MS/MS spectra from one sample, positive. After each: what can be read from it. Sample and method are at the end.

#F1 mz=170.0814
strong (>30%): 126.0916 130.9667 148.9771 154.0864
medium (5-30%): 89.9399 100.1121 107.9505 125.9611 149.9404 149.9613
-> The ion is C8H12NO3+. A better scan would help confirm this. Much of the strong signal is not assigned to this ion. Retention 56 s.

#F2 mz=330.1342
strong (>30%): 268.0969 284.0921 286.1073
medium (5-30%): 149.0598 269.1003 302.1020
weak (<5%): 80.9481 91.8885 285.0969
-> Tentative composition C18H20NO5+. Retention 257 s.
Assigned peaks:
- 302.1020 C16H16NO5+ (loss of C2H4)
- 286.1073 C16H16NO4+ (loss of C2H4O)
- 284.0921 C16H14NO4+ (loss of C2H6O)
- 268.0969 C16H14NO3+ (loss of C2H6O2)
- 149.0598 C9H9O2+

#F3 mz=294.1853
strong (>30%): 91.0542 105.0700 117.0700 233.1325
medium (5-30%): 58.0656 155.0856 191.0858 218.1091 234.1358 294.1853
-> Likely Amitriptylinoxide, C[N+](C)([O-])CCC=C1c2ccccc2CCc2ccccc21 (C20H23NO, [M+H]+). Likely class: Dibenzocycloheptenes. Retention 234 s.
Assigned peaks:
- 294.1853 C20H24NO+ precursor
- 233.1325 C18H17+ from *CCC=C1c2ccccc2CCc2ccccc21
- 218.1091 C17H14+•
- 191.0858 C15H11+
- 155.0856 C12H11+
- 117.0700 C9H9+
- 105.0700 C8H9+
- 91.0542 C7H7+ benzyl/tropylium
- 58.0656 C3H8N+ dimethyliminium
Possible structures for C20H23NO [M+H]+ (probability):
- 0.83 Amitriptylinoxide, C[N+](C)([O-])CCC=C1c2ccccc2CCc2ccccc21
- 0.17 something else

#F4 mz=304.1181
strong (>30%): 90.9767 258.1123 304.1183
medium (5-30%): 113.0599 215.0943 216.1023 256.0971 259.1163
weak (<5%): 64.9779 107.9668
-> Mass differences fit CH2O2 to 258.1123. Low-mass fragments fit 113.0599 C6H9O2+. No formula scored well. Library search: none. Retention 221 s.

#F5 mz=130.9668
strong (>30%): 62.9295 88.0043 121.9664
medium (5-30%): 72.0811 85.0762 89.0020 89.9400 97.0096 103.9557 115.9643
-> Probably not a sample metabolite as such: copper adduct ion, CuC3H4N2+. Retention 419 s.

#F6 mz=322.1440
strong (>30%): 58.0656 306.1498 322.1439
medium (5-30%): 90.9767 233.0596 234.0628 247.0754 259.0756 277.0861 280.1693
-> C20H20NO3+; most likely C20H19NO3 as [M+H]+. No structure assigned. Retention 188 s.
Assigned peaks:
- 322.1439 C20H20NO3+ precursor
- 277.0861 C18H13O3+ (loss of C2H7N)
- 259.0756 C18H11O2+ (loss of C2H9NO)
- 247.0754 C17H11O2+ (loss of C3H9NO)
- 233.0596 C16H9O2+ (loss of C4H11NO)
- 58.0656 C3H8N+

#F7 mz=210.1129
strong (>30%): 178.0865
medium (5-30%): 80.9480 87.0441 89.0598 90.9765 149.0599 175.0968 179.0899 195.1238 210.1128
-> C11H16NO3+; most likely C11H15NO3 as [M+H]+. No structure assigned. Retention 186 s.
Assigned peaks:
- 210.1128 C11H16NO3+ precursor
- 178.0865 C10H12NO2+ (loss of CH4O)
- 149.0599 C9H9O2+ (loss of C2H7NO)
- 87.0441 C4H7O2+

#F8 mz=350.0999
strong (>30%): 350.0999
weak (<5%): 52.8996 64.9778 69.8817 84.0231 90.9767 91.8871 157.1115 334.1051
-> Tentative composition C18H17NNaO5+. Retention 234 s.

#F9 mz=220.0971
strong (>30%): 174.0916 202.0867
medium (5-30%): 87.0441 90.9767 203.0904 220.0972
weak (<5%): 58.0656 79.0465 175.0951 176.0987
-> Tentative composition C12H14NO3+. This ion alone may not settle the call. Retention 45 s.
Assigned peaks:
- 220.0972 C12H14NO3+ precursor
- 202.0867 C12H12NO2+ (loss of H2O)
- 174.0916 C11H12NO+ (loss of CH2O2)
- 87.0441 C4H7O2+
- 58.0656 C3H8N+

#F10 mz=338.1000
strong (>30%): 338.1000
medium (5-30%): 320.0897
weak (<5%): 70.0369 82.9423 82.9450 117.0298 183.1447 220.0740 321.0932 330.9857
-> Tentative composition C17H17NNaO5+. Retention 209 s.
Assigned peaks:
- 338.1000 C17H17NNaO5+ precursor
- 320.0897 C17H15NNaO4+ (loss of H2O)
- 220.0740 C13H11NNaO+

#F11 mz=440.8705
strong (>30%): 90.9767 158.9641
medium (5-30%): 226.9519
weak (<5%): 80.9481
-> Likely inorganic or metal-containing ion. Retention 339 s.

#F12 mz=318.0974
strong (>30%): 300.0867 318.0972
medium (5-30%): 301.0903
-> C16H16NO6+; most likely C16H15NO6 as [M+H]+. No structure assigned. Retention 174 s.
Assigned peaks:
- 318.0972 C16H16NO6+ precursor
- 300.0867 C16H14NO5+ (loss of H2O)

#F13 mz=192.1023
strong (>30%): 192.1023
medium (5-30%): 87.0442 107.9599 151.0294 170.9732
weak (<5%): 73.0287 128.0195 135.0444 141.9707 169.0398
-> Tentative composition C11H14NO2+. This spectrum alone may not be enough to confirm it. Retention 45 s.

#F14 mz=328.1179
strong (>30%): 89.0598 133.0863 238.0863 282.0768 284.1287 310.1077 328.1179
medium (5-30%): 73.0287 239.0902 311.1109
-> C18H18NO5+; most likely C18H17NO5 as [M+H]+. No structure assigned. Retention 141 s.
Assigned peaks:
- 328.1179 C18H18NO5+ precursor
- 310.1077 C18H16NO4+ (loss of H2O)
- 284.1287 C17H18NO3+ (loss of CO2)
- 282.0768 C16H12NO4+ (loss of C2H6O)
- 238.0863 C15H12NO2+ (loss of C3H6O3)
- 73.0287 C3H5O2+

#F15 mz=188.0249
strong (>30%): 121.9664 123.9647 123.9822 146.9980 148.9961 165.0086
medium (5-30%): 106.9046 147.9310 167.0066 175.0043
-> Probably not a sample metabolite as such: iron adduct ion, FeC5H12N2O2+. Retention 396 s.

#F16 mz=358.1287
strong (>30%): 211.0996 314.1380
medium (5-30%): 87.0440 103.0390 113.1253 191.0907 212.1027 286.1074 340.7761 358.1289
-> Mass differences fit CO2 to 314.1380. Low-mass fragments fit 103.0390 C4H7O3+, 87.0440 C4H7O2+. No formula scored well. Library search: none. Retention 136 s.

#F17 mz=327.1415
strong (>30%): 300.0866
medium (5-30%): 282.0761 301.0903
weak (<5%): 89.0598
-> Tentative composition C14H24NaO7+. This spectrum alone may not be enough to confirm it. Much of the strong signal is not assigned to this ion. Retention 230 s.

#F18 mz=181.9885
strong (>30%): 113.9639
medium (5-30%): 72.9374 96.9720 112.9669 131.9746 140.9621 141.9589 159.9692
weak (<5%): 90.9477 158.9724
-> Likely inorganic or metal-containing ion. Retention 353 s.

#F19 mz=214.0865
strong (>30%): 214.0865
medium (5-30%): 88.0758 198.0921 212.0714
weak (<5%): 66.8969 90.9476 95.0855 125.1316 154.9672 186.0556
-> Tentative composition C13H12NO2+. Retention 47 s.

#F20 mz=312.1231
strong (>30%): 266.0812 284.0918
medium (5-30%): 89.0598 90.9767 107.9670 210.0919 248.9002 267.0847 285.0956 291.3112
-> Tentative composition C18H18NO4+. This ion alone may not settle the call. Retention 252 s.
Assigned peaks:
- 284.0918 C16H14NO4+ (loss of C2H4)
- 266.0812 C16H12NO3+ (loss of C2H6O)
- 210.0919 C14H12NO+

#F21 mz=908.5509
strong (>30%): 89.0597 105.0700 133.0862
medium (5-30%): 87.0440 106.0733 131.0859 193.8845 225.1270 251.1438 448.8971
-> Low-mass fragments fit 133.0862 C6H13O3+, 131.0859 C10H11+, 105.0700 C8H9+, 89.0597 C4H9O2+, 87.0440 C4H7O2+. Possible markers: 133.0862 (polyethylene glycol unit), 89.0597 (polyethylene glycol unit). No formula scored well. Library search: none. Retention 369 s.

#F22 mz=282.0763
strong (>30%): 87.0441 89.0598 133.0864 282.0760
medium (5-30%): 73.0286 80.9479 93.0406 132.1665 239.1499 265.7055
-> Tentative composition C16H12NO4+. This ion alone may not settle the call. Retention 197 s.

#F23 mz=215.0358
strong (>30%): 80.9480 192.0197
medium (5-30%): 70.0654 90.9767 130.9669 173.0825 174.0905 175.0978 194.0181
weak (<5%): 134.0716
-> Probably not a sample metabolite as such: iron adduct ion, FeC6H13N3O2+. A better scan would help confirm this. Retention 427 s.

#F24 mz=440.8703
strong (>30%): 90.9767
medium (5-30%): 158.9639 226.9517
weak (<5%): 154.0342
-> Likely inorganic or metal-containing ion. Retention 314 s.

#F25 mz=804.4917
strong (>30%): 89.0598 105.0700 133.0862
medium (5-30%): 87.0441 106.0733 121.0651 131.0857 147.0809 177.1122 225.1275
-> C44H70NO12+; most likely C44H66O12 as [M+NH4]+. No structure assigned. Retention 334 s.
Assigned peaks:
- 225.1275 C16H17O+
- 147.0809 C10H11O+
- 131.0857 C10H11+
- 121.0651 C8H9O+
- 105.0700 C8H9+
- 87.0441 C4H7O2+

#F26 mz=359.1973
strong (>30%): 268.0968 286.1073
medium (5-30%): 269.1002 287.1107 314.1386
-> Tentative composition C20H27N2O4+. Much of the strong signal is not assigned to this ion. Retention 281 s.

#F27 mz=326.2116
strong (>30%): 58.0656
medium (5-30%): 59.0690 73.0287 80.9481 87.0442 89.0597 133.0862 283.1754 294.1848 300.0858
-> Mass differences fit CH4O to 294.1848. Low-mass fragments fit 133.0862 C6H13O3+, 89.0597 C4H9O2+, 87.0442 C4H7O2+, 73.0287 C3H5O2+, 58.0656 C3H8N+. Possible markers: 133.0862 (polyethylene glycol unit), 89.0597 (polyethylene glycol unit). No formula scored well. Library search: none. Retention 217 s.

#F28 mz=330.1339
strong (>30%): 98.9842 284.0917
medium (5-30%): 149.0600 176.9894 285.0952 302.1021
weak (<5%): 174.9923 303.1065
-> The ion is C18H20NO5+. This ion alone may not settle the call. Much of the strong signal is not assigned to this ion. Retention 283 s.

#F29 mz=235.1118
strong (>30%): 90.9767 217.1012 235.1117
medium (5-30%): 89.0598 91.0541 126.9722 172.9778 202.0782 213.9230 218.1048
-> Tentative composition C17H15O+. This spectrum alone may not be enough to confirm it. Retention 316 s.
Assigned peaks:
- 235.1117 C17H15O+ precursor
- 217.1012 C17H13+ (loss of H2O)
- 91.0541 C7H7+
Possible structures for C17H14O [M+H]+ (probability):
- 0.31 CC(=O)C1c2ccccc2C=Cc2ccccc21
- 0.06 CC12CC(=O)C(c3ccccc31)c1ccccc12
- 0.04 CC(=O)C12CC(c3ccccc31)c1ccccc12
- 0.59 something else

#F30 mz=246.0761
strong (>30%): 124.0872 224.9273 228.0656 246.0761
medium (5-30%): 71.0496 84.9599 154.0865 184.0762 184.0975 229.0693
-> Tentative composition C13H12NO4+. Possibly formed in the source. Retention 34 s.

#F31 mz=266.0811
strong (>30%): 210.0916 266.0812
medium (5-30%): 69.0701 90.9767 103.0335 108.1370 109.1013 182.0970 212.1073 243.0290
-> Tentative composition C16H12NO3+. Retention 288 s.

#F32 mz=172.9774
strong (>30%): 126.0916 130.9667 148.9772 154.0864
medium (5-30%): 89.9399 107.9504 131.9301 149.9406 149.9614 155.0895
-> Mass differences fit C2H2O to 130.9667. No formula scored well. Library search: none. Retention 59 s.

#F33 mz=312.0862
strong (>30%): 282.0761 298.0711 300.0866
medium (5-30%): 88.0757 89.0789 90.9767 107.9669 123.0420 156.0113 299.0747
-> Mass differences fit CH2O to 282.0761. Low-mass fragments fit 88.0757 C4H10NO+. Tentative formulas, best first: C17H14NO5+ (score 0.44, explains 49%); C9H18N3O7S+ (score 0.11, explains 63%). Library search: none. Retention 214 s.

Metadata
Mass spectrometer: Q Exactive
Study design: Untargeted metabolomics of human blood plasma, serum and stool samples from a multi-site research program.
Run type: standard
Study: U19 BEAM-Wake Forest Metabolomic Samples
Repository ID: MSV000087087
